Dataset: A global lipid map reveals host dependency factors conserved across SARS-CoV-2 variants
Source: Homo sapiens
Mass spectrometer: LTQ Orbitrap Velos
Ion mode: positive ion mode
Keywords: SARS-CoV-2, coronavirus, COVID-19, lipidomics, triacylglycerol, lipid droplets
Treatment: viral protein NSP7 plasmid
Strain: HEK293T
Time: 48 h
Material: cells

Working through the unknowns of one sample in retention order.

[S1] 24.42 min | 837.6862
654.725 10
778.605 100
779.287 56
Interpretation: Ion formula probably C47H95N2NaO6P+.

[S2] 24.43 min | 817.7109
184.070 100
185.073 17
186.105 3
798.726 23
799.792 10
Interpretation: Ion formula probably C47H96N2O6P+. What was isolated is the M+2 isotope of that ion.

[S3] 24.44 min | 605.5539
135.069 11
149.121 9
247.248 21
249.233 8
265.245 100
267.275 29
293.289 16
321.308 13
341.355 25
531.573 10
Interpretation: Ion formula probably C39H73O4+. A better scan would help confirm this. Much of the strong signal is not assigned to this ion.

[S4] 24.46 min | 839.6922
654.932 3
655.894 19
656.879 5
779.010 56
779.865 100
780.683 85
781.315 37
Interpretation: The ion is C47H95N2NaO6P+. What was isolated is the M+2 isotope of that ion.

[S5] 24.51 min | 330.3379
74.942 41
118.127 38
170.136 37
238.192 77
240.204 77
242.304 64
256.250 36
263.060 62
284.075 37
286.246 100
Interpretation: Ion formula probably C20H44NO2+. Much of the strong signal is not assigned to this ion.

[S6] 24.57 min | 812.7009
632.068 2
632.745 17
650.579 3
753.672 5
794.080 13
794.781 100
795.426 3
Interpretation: Ion formula probably C48H94NO8+. A better scan would help confirm this. Much of the strong signal is not assigned to this ion.

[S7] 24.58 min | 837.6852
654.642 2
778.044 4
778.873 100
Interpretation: The ion is C47H95N2NaO6P+. A better scan would help confirm this.

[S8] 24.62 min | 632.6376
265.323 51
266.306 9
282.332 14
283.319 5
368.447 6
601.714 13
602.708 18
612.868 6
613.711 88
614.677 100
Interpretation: The ion is C42H82NO2+. A better scan would help confirm this. Much of the strong signal is not assigned to this ion.

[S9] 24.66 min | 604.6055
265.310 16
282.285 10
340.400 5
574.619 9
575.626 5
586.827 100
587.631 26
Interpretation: The ion is C40H78NO2+. A better scan would help confirm this. Much of the strong signal is not assigned to this ion.

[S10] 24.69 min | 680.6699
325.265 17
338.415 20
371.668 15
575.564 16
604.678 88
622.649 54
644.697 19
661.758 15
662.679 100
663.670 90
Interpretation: Likely inorganic or metal-containing ion.

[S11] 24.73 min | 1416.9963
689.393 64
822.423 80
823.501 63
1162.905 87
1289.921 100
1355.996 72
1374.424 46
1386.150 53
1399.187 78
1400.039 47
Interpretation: Ion formula probably C77H144NO17P2+.

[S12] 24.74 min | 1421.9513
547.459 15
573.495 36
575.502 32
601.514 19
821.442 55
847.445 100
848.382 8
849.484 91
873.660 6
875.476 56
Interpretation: Ion formula probably C77H140NaO17P2+. Another ion of the same compound would help confirm this. Much of the strong signal is not assigned to this ion.

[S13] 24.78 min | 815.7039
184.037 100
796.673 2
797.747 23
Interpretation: Likely the lipid SM 42:1;O2 (C47H95N2O6P, [M+H]+). A better scan would help confirm this.
Assigned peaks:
- m/z 184.037 C4H11NO5P+

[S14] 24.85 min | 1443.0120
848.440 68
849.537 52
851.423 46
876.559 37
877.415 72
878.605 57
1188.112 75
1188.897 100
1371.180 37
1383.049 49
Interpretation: Ion formula probably C79H146NO17P2+. Much of the strong signal is not assigned to this ion.

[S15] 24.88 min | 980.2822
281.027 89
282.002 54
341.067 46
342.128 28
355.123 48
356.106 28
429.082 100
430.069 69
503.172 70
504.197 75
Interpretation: Likely siloxane background ion. A better scan would help confirm this.

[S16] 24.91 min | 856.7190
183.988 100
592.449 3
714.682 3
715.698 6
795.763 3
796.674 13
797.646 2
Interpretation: Ion formula probably C50H99NO7P+.

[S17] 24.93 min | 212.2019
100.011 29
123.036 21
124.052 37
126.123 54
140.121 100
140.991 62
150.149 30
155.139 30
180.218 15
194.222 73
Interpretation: The ion is C13H26NO+. Much of the strong signal is not assigned to this ion.

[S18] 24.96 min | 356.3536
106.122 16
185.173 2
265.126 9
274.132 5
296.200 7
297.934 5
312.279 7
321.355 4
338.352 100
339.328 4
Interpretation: The ion is C22H46NO2+. Much of the strong signal is not assigned to this ion.

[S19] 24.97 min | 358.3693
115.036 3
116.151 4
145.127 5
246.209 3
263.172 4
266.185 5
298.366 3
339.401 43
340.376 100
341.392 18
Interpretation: The ion is C22H48NO2+. Much of the strong signal is not assigned to this ion.

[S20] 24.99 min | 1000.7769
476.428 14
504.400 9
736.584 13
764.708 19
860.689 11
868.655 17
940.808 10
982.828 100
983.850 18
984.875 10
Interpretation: Ion formula probably C60H107NO8P+. A better scan would help confirm this.

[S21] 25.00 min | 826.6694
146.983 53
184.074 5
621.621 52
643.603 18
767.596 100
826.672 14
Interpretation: C46H94NNaO7P+; most likely C46H94NO7P as [M+Na]+. No structure assigned. Likely class: Glycerophospholipids.
Assigned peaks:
- m/z 826.672 C46H94NNaO7P+ precursor
- m/z 767.596 C43H85NaO7P+ loss of C3H9N
- m/z 643.603 C41H80NaO3+
- m/z 621.621 C41H81O3+
- m/z 146.983 C2H5NaO4P+

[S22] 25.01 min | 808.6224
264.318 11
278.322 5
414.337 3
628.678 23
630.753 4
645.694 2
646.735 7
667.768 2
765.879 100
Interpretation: Ion formula probably C47H87NO7P+. A better scan would help confirm this. Much of the strong signal is not assigned to this ion.

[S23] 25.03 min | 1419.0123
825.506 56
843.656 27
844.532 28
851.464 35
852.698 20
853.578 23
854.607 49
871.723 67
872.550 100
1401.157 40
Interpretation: Ion formula probably C77H146NO17P2+. Much of the strong signal is not assigned to this ion.

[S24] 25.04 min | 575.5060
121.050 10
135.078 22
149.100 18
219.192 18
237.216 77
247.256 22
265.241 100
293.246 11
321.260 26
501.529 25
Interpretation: Ion formula probably C37H67O4+. A better scan would help confirm this. Much of the strong signal is not assigned to this ion.

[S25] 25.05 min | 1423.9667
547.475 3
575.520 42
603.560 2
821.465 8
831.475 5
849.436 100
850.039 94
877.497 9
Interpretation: Ion formula probably C77H142NaO17P2+. A better scan would help confirm this. Much of the strong signal is not assigned to this ion.

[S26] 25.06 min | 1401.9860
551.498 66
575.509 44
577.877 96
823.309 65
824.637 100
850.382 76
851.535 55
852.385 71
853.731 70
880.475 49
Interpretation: Ion formula probably C77H143O17P2+. Another ion of the same compound would help confirm this. Much of the strong signal is not assigned to this ion.

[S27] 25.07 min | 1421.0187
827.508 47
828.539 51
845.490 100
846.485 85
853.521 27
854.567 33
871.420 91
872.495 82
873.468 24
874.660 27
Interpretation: Ion formula probably C77H146NO17P2+. What was isolated is the M+2 isotope of that ion.

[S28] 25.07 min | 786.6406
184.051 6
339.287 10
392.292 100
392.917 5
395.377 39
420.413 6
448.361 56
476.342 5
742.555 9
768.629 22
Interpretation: The ion is C45H89NO7P+. A better scan would help confirm this.

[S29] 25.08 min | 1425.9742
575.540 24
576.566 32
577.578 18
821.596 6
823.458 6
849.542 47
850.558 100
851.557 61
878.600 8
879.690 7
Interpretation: Ion formula probably C77H142NaO17P2+. What was isolated is the M+2 isotope of that ion.

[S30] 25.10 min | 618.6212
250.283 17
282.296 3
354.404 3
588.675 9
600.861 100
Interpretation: Ion formula probably C41H80NO2+. A better scan would help confirm this. Much of the strong signal is not assigned to this ion.

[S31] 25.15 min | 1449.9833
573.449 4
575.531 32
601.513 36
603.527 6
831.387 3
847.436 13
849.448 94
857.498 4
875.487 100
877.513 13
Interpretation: Ion formula probably C79H144NaO17P2+. Another ion of the same compound would help confirm this. Much of the strong signal is not assigned to this ion.

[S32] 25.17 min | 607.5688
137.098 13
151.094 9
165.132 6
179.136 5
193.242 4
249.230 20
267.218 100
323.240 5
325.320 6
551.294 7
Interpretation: The ion is C39H75O4+. A better scan would help confirm this. Much of the strong signal is not assigned to this ion.

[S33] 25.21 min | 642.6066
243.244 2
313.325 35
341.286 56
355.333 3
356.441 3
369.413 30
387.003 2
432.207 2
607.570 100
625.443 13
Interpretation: C39H80NO5+; most likely C39H76O5 as [M+NH4]+. No structure assigned. Likely class: Glycerolipids.
Assigned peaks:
- m/z 607.570 C39H75O4+ loss of H2O + NH3
- m/z 341.286 C24H37O+

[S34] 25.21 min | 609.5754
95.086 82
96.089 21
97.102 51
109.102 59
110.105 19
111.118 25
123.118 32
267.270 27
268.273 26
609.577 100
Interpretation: By mass alone: 123.118 C9H15+, 111.118 C8H15+, 109.102 C8H13+, 97.102 C7H13+, 95.086 C7H11+. Ranked ion formulas (unconfirmed): C41H73N2O+, score 0.12. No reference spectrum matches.
